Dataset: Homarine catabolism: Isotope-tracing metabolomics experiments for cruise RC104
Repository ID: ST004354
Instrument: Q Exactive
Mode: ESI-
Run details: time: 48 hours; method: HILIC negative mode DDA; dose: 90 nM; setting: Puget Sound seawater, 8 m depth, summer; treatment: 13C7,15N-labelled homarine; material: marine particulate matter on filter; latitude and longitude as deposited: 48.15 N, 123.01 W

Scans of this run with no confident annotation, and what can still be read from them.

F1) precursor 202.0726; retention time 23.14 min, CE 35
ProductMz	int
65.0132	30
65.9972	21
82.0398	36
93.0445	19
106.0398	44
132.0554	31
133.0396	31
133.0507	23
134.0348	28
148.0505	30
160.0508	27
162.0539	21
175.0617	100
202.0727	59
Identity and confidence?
Losses from the precursor: HCN to 175.0617. Formula: undetermined. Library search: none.

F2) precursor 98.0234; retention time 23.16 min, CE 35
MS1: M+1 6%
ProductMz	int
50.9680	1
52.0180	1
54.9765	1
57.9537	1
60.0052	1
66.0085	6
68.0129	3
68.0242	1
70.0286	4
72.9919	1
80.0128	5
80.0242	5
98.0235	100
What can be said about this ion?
Losses from the precursor: H2O to 80.0128, CO to 70.0286, CH2O to 68.0129, CH2O2 to 52.0180. Formula: undetermined. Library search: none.

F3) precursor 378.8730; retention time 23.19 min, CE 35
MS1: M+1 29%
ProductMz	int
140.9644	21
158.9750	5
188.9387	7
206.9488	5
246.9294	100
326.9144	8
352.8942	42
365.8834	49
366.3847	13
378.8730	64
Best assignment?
Reads as inorganic or metal-containing ion.

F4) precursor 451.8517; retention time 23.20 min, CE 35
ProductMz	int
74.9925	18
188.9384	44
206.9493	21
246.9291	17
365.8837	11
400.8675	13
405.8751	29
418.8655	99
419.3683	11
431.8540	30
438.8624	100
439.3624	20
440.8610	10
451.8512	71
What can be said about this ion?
Reads as inorganic or metal-containing ion.

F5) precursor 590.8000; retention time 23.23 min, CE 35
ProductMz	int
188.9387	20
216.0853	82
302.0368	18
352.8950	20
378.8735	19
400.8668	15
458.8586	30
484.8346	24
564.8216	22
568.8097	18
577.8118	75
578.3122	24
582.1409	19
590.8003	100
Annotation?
Reads as inorganic or metal-containing ion.

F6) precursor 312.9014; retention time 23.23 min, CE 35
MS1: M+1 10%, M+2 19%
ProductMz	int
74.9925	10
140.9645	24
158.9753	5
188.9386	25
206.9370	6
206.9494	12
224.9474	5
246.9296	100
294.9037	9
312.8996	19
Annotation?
Reads as inorganic or metal-containing ion.

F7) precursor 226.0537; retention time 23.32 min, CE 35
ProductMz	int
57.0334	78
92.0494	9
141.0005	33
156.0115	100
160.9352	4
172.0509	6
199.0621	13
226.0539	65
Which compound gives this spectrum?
Tentative composition C10H12NO3S-. This spectrum alone may not be enough to confirm it.

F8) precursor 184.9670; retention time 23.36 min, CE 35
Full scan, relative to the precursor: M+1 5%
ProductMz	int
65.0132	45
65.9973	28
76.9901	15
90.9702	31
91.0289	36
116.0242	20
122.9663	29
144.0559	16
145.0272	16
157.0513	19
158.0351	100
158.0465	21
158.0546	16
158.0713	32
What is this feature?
Formula: undetermined. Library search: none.

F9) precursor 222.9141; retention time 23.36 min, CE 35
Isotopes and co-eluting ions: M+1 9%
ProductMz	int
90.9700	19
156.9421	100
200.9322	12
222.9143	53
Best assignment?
Reads as inorganic or metal-containing ion.

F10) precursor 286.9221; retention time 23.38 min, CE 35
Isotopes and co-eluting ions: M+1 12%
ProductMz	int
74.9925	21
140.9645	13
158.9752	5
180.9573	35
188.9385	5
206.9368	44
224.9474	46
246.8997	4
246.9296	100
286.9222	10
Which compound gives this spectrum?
Reads as inorganic or metal-containing ion.

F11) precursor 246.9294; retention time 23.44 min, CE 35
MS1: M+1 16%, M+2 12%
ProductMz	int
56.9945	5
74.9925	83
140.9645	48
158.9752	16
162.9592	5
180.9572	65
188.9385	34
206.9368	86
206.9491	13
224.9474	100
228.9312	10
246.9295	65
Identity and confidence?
Reads as inorganic or metal-containing ion.

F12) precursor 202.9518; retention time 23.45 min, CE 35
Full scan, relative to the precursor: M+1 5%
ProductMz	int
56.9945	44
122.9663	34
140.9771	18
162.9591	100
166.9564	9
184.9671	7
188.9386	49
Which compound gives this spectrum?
Reads as inorganic or metal-containing ion.

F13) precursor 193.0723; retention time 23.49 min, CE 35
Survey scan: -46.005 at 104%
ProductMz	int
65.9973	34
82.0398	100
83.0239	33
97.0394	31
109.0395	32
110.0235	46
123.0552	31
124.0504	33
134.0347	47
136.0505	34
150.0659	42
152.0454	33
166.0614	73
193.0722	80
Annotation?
Losses from the precursor: HCN to 166.0614. Formula: undetermined. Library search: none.

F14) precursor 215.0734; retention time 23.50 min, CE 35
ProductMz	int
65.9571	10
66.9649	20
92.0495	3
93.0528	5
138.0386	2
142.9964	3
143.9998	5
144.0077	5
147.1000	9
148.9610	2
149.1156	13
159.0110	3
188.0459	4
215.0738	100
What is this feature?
Losses from the precursor: C4H8 to 159.0110. Formula: undetermined. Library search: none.

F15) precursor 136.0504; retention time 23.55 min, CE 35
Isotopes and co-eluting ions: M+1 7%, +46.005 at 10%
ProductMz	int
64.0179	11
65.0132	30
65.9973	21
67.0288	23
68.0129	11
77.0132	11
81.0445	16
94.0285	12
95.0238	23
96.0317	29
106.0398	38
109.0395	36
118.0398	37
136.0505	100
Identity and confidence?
Losses from the precursor: H2O to 118.0398, HCN to 109.0395, CH2O to 106.0398. Formula: undetermined. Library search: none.

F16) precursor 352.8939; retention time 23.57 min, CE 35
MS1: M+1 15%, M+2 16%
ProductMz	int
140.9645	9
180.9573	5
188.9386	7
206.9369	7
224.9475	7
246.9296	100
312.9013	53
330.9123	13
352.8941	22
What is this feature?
Reads as inorganic or metal-containing ion.

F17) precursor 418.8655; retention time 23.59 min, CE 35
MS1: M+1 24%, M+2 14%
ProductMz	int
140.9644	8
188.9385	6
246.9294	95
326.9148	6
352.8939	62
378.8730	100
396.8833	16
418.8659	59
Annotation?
Reads as inorganic or metal-containing ion.

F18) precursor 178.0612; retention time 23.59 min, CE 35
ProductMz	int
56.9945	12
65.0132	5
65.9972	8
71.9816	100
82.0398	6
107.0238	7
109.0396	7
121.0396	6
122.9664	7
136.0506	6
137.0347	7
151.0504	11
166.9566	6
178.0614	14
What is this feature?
Tentative composition C8H8N3O2-. This scan alone may not settle the call. Much of the strong signal is not assigned to this ion. The spectrum may be mixed.

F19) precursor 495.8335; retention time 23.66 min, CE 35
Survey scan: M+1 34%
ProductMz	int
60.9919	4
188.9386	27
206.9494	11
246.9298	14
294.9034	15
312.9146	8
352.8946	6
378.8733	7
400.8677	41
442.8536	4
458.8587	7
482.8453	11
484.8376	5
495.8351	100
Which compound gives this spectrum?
Reads as inorganic or metal-containing ion.

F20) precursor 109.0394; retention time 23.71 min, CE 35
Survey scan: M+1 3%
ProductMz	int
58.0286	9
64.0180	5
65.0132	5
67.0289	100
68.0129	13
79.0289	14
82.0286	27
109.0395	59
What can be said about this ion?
Losses from the precursor: HCN to 82.0286, CH2O to 79.0289, C2H2O to 67.0289. Formula: undetermined. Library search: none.

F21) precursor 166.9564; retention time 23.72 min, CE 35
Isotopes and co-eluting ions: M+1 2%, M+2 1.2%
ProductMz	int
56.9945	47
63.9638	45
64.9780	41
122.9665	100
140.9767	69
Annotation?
Reads as inorganic or metal-containing ion.

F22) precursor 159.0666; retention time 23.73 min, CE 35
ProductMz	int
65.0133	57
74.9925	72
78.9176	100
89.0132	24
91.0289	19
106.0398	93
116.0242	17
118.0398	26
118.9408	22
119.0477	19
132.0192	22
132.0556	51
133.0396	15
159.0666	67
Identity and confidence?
Losses from the precursor: HCN to 132.0556. Formula: undetermined. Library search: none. The spectrum may be mixed.

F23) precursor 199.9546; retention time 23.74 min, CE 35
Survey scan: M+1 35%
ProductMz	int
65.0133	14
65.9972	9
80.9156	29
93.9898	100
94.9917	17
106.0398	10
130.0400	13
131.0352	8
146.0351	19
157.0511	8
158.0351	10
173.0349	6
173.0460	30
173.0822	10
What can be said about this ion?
Formula: undetermined. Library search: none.

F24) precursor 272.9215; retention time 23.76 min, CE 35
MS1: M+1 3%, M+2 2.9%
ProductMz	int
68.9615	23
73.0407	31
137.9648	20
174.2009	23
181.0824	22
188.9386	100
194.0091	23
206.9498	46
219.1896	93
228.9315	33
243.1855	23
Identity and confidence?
Reads as inorganic or metal-containing ion. This scan alone may not settle the call.

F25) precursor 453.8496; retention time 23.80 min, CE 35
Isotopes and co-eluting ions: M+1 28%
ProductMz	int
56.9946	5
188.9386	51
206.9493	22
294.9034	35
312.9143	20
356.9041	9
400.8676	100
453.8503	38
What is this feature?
Reads as inorganic or metal-containing ion.

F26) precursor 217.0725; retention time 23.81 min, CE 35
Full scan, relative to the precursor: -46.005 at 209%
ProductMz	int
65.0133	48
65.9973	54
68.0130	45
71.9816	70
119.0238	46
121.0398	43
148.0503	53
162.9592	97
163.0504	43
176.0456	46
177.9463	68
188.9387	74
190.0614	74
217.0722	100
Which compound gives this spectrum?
Tentative composition C10H9N4O2-. May be an in-source fragment.

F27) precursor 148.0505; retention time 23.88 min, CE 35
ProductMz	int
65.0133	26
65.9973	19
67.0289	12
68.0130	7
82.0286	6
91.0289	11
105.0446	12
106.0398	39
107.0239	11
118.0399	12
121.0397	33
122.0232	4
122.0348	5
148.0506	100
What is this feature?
Losses from the precursor: HCN to 121.0397, CH2O to 118.0399, C2H2O to 106.0398, HNCO to 105.0446. Formula: undetermined. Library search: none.

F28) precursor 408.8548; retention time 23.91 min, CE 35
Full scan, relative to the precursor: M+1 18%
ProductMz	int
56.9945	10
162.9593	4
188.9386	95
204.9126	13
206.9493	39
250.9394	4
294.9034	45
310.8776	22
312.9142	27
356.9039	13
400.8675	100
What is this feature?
Reads as inorganic or metal-containing ion.

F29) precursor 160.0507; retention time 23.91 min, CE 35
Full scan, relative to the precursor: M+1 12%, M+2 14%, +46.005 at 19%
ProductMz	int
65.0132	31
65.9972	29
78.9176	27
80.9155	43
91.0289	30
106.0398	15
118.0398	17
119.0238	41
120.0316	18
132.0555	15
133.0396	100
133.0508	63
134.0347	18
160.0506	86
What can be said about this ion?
Losses from the precursor: HCN to 133.0396, CO to 132.0555, C2H2O to 118.0398. Formula: undetermined. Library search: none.
